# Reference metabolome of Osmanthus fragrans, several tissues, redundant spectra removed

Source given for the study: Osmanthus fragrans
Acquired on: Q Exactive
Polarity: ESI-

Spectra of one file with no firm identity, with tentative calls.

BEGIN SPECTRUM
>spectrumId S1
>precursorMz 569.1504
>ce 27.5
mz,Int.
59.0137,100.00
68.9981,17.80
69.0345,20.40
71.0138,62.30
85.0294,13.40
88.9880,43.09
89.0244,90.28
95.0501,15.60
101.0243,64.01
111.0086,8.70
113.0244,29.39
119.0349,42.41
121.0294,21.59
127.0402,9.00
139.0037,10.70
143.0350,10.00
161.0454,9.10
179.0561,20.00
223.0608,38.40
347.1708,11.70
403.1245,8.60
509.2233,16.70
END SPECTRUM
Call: Tentative formulas, best first: C25H29O15- (score 0.63, explains 90%); C19H30N4O14P- (score 0.10, explains 96%). The first would be C25H30O15 as [M-H]-. If C25H29O15-: fragments: 403.1245 C17H23O11-, 223.0608 C11H11O5-, 179.0561 C6H11O6-, 161.0454 C6H9O5-, 143.0350 C6H7O4-, 127.0402 C6H7O3-, 121.0294 C7H5O2-, 119.0349 C4H7O4-, 113.0244 C5H5O3-, 111.0086 C5H3O3-, 101.0243 C4H5O3-, 95.0501 C6H7O-, 89.0244 C3H5O3-, 88.9880 C2HO4-, 85.0294 C4H5O2-, 71.0138 C3H3O2-, 69.0345 C4H5O-, 68.9981 C3HO2-, 59.0137 C2H3O2-.

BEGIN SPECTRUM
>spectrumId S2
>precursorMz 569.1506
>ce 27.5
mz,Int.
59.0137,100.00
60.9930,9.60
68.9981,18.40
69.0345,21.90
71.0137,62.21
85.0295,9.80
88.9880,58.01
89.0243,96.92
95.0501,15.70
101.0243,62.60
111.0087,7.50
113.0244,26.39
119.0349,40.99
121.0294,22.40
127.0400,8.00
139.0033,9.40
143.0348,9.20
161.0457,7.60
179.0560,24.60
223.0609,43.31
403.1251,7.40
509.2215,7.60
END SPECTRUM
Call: Tentative formulas, best first: C25H29O15- (score 0.77, explains 88%). The first would be C25H30O15 as [M-H]-. If C25H29O15-: fragment formulas: 403.1251 C17H23O11-, 223.0609 C11H11O5-, 179.0560 C6H11O6-, 161.0457 C6H9O5-, 143.0348 C6H7O4-, 127.0400 C6H7O3-, 121.0294 C7H5O2-, 119.0349 C4H7O4-, 113.0244 C5H5O3-, 111.0087 C5H3O3-, 101.0243 C4H5O3-, 95.0501 C6H7O-, 89.0243 C3H5O3-, 88.9880 C2HO4-, 85.0295 C4H5O2-, 71.0137 C3H3O2-, 69.0345 C4H5O-, 68.9981 C3HO2-, 60.9930 CHO3-, 59.0137 C2H3O2-.

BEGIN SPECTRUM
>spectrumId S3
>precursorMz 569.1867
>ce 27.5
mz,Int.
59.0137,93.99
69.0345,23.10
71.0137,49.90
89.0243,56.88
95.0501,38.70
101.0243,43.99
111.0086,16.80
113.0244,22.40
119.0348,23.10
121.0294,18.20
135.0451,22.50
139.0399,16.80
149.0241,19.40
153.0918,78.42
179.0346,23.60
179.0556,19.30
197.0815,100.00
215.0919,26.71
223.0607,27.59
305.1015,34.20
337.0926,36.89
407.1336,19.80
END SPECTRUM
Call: Neutral losses: C6H10O5 to 407.1336. Small ions: 121.0294 C7H5O2-, 113.0244 C5H5O3-, 111.0086 C5H3O3-, 101.0243 C4H5O3-, 95.0501 C6H7O-, 89.0243 C3H5O3-, 71.0137 C3H3O2-, 69.0345 C4H5O-, 59.0137 C2H3O2-. Possible markers: 113.0244 (hexuronic acid or hexose fragment), 89.0243 (lactate).

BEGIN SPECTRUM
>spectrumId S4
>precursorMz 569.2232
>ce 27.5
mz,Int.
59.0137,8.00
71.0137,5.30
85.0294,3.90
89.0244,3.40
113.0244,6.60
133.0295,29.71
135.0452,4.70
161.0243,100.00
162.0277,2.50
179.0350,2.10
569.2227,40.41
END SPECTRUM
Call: Tentative formulas, best first: C32H33N4O4S- (score 0.18, explains 94%). Small ions: 113.0244 C5H5O3-, 71.0137 C3H3O2-, 59.0137 C2H3O2-.

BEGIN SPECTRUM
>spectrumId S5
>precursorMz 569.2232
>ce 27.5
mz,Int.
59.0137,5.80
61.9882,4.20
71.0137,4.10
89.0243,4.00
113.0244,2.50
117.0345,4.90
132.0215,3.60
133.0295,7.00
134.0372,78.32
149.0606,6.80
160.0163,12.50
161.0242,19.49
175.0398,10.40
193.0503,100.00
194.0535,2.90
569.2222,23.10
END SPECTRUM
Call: C27H37O13-; most likely C27H38O13 as [M-H]-. No structure assigned.
Structure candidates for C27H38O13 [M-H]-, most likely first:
  CCC=CCCOC1OC(COC2OCC(O)(COC(=O)C=Cc3ccc(O)c(OC)c3)C2O)C(O)C(O)C1O (in silico) 0.16
  something else 0.84
Annotated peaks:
  59.0137: C2H3O2-
  71.0137: C3H3O2-
  89.0243: C3H5O3-
  117.0345: C8H5O-
  133.0295: C8H5O2-
  134.0372: C8H6O2-•
  149.0606: C9H9O2-
  161.0242: C9H5O3-
  175.0398: C10H7O3-
  193.0503: C10H9O4-
  569.2222: C27H37O13- precursor

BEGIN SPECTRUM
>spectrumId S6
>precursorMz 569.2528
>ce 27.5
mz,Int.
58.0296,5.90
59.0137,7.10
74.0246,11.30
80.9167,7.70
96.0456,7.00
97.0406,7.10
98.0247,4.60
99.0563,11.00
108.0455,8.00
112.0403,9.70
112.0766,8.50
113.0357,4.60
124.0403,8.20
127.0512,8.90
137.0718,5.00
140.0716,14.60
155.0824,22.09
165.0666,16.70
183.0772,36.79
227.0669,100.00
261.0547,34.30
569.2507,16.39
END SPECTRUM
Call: Small ions: 140.0716 C7H10NO2-, 127.0512 C5H7N2O2-, 124.0403 C6H6NO2-, 112.0766 C6H10NO-, 112.0403 C5H6NO2-, 108.0455 C6H6NO-, 99.0563 C4H7N2O-, 97.0406 C4H5N2O-, 96.0456 C5H6NO-, 74.0246 C2H4NO2-, 59.0137 C2H3O2-, 58.0296 C2H4NO-.

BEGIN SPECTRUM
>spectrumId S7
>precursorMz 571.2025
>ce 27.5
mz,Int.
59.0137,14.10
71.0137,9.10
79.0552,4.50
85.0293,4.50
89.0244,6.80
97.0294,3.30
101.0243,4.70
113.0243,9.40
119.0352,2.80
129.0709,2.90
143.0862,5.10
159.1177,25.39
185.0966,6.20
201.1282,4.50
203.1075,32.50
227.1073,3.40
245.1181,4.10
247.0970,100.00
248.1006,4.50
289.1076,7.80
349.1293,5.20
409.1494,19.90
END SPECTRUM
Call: C26H35O14-; most likely C26H36O14 as [M-H]-. No structure assigned.

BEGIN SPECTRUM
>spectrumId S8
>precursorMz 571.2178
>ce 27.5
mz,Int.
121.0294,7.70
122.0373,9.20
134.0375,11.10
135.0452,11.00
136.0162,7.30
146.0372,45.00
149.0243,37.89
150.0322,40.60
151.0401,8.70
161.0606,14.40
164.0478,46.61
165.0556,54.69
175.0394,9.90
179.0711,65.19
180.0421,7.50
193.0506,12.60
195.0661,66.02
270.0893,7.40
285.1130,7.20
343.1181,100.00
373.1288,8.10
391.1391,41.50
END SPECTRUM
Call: Composition C30H35O11-; not identified further.
Annotated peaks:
  121.0294: C7H5O2-
  134.0375: C8H6O2-•
  135.0452: C8H7O2-
  146.0372: C9H6O2-•
  149.0243: C8H5O3-
  150.0322: C8H6O3-•
  151.0401: C8H7O3-
  161.0606: C10H9O2-
  164.0478: C9H8O3-•
  165.0556: C9H9O3-
  179.0711: C10H11O3-
  193.0506: C10H9O4-
  195.0661: C10H11O4-
  285.1130: C17H17O4-
